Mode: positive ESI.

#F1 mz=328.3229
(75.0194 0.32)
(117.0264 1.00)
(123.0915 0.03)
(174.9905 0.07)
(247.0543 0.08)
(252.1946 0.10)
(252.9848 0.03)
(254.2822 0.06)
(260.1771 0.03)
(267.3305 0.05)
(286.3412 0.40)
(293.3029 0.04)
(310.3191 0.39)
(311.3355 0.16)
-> Ion formula probably C20H42NO2+. Some main peaks are unassigned, so the spectrum may be mixed. Eluted at 460 s.

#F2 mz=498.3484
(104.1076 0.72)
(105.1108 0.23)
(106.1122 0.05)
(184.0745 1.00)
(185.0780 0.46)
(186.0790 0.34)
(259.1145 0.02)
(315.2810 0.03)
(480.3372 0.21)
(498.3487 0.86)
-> Ion formula probably C24H51NO7P+. The selected precursor is its M+2 isotope peak. Eluted at 464 s.

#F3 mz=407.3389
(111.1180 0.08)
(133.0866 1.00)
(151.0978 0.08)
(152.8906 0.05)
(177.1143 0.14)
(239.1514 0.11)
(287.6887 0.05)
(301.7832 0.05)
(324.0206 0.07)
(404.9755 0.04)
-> Likely formula C22H46O6 ([M+H]+, ion C22H47O6+). Class: Organooxygen compounds. Eluted at 465 s.
Candidates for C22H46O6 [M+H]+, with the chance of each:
- Laureth-5, CCCCCCCCCCCCOCCOCCOCCOCCOCCO (0.30)
- CCCCCCCCC(C)CCOCCOCCOCCOCCOCCO (0.03)
- none of these (0.67)
Assigned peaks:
- m/z 111.1180 C8H15+
- m/z 151.0978 C6H15O4+

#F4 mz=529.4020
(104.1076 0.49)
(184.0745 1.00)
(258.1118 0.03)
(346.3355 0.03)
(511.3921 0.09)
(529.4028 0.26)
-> Ranked ion formulas (unconfirmed): C32H53N2O4+, score 0.82. Top candidate: [M+H]+ of C32H52N2O4. Under C32H53N2O4+: main product ions: 511.3921 C32H51N2O3+, 104.1076 C5H14NO+. Eluted at 469 s.

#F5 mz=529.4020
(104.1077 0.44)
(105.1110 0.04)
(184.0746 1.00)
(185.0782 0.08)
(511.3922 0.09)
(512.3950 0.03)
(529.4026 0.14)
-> Ranked ion formulas (unconfirmed): C32H53N2O4+, score 0.86. Top candidate: [M+H]+ of C32H52N2O4. Under C32H53N2O4+: main product ions: 511.3922 C32H51N2O3+, 104.1077 C5H14NO+. Eluted at 479 s.

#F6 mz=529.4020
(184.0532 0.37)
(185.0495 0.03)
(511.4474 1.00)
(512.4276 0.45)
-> Composition C32H53N2O4+; not identified further. This scan alone may not settle the call. Some main peaks are unassigned, so the spectrum may be mixed. Eluted at 479 s.

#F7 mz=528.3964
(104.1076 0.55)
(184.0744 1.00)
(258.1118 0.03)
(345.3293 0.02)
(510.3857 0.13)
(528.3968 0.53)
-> Mass differences fit H2O to 510.3857. Ranked ion formulas (unconfirmed): C26H60NO5P2+, score 0.83. Under C26H60NO5P2+: fragments: 510.3857 C26H58NO4P2+, 104.1076 C5H14NO+. Eluted at 481 s.

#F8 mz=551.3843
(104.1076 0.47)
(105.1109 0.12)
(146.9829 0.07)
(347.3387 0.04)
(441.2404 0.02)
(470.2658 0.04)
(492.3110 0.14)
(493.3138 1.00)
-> Mass differences fit C3H9N to 492.3110. Small ions: 104.1076 C5H14NO+. Often a marker: 104.1076 (choline); isomers are possible. Eluted at 482 s.

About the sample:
Species: Homo sapiens
Instrument: LTQ Orbitrap Velos
Strain: HEK293T
Material: cells
Time: 48 h
Treatment: viral protein orf9c plasmid
Title: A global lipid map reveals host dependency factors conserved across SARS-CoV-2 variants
